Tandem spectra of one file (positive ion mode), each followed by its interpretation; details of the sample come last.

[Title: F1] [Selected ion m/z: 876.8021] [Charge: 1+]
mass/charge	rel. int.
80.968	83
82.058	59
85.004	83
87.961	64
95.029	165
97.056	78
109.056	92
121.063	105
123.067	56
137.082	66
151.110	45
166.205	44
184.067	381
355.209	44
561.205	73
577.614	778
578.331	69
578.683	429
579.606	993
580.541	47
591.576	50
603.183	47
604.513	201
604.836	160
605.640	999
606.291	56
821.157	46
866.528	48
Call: Best ion formula, uncertain: C55H106NO6+. Observed at 51.0 min.

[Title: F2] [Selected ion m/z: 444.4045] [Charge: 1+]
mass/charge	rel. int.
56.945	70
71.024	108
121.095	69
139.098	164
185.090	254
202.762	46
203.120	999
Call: Ion formula C26H54NO4+; adduct and structure open. This scan alone may not settle the call. Some main peaks are unassigned, so the spectrum may be mixed. Observed at 51.0 min.

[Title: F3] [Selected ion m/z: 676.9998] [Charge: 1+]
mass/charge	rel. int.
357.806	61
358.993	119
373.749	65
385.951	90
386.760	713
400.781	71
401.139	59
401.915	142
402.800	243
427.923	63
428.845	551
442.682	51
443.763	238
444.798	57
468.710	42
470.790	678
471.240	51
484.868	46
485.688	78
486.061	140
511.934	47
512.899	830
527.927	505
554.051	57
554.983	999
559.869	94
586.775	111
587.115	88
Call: Likely inorganic or metal-containing ion. Observed at 51.0 min.

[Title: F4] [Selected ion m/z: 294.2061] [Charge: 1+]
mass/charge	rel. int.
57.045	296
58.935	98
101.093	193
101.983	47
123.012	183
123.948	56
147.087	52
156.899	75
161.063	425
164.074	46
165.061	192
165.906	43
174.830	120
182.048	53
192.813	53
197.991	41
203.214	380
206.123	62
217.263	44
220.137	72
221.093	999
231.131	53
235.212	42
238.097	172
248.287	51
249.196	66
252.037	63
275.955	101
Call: Best ion formula, uncertain: C17H28NO3+. Some main peaks are unassigned, so the spectrum may be mixed. Observed at 51.0 min.

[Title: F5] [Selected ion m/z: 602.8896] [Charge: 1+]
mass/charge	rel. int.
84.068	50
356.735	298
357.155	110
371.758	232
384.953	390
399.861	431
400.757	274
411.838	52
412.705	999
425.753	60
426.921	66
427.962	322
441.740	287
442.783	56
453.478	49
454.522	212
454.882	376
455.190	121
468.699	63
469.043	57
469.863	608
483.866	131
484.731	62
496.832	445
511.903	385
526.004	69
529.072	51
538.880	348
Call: Likely inorganic or metal-containing ion. Observed at 51.0 min.

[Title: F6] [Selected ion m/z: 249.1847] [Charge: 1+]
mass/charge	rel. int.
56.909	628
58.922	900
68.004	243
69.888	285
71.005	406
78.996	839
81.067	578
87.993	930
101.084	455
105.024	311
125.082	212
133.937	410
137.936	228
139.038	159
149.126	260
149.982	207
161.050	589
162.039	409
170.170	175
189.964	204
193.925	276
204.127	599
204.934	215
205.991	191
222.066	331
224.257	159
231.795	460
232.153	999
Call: Losses from the precursor: C2H7N to 204.127. Formula: undetermined. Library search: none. Observed at 51.0 min.

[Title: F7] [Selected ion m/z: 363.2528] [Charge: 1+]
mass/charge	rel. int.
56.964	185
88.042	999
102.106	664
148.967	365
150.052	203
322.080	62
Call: Best ion formula, uncertain: C22H35O4+. Some main peaks are unassigned, so the spectrum may be mixed. Observed at 51.0 min.

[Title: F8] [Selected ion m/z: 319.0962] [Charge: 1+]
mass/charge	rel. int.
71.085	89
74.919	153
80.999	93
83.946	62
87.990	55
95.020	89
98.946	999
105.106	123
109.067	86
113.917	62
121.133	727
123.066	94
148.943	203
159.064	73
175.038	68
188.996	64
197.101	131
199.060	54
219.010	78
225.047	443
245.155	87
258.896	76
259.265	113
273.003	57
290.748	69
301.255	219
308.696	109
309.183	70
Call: Formula: undetermined. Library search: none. Observed at 51.0 min.

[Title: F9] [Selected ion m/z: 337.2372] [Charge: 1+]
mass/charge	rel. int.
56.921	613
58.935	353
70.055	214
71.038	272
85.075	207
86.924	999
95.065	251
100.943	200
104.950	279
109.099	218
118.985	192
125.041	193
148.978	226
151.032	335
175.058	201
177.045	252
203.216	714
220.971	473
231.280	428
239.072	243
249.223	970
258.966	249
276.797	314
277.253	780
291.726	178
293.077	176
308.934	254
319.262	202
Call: Best ion formula, uncertain: C20H33O4+. Some main peaks are unassigned, so the spectrum may be mixed. Observed at 51.0 min.

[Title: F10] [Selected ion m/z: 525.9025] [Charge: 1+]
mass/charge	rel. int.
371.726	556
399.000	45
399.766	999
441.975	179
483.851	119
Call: Likely inorganic or metal-containing ion. Observed at 51.0 min.

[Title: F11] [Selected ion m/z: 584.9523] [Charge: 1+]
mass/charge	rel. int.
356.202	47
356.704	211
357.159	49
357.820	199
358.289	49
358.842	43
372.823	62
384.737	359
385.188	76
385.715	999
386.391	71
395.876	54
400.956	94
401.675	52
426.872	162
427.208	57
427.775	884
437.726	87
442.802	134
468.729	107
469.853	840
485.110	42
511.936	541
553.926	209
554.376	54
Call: Likely inorganic or metal-containing ion. Observed at 51.0 min.

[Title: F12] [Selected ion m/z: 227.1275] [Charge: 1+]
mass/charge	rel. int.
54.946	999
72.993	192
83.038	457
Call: Ion formula C12H19O4+; adduct and structure open. This scan alone may not settle the call. Some main peaks are unassigned, so the spectrum may be mixed. Observed at 51.0 min.

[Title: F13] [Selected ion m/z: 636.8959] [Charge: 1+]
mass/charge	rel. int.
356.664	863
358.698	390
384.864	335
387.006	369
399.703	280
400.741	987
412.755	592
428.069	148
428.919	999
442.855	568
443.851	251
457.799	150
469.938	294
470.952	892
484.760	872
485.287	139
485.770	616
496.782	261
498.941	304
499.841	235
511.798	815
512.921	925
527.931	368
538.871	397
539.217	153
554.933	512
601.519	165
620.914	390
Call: Likely inorganic or metal-containing ion. Observed at 51.0 min.

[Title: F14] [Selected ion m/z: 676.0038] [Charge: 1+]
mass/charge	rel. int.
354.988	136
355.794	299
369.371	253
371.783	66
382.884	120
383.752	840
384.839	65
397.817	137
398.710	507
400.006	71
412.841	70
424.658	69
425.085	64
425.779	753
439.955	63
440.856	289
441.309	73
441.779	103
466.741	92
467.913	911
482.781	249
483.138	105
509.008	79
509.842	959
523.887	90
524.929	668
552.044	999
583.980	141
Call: Likely inorganic or metal-containing ion. Observed at 51.0 min.

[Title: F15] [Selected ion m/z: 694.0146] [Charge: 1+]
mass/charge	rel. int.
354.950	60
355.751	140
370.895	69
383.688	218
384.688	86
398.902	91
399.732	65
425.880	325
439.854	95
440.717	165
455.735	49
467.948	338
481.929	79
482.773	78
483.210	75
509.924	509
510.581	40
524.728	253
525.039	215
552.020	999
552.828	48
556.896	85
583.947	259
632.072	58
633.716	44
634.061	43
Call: Likely inorganic or metal-containing ion. Observed at 51.0 min.

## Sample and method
Organism or sample type: Homo sapiens
Acquired on: Orbitrap Eclipse
Method: MS/MS in quadrupole linear ion trap
Material: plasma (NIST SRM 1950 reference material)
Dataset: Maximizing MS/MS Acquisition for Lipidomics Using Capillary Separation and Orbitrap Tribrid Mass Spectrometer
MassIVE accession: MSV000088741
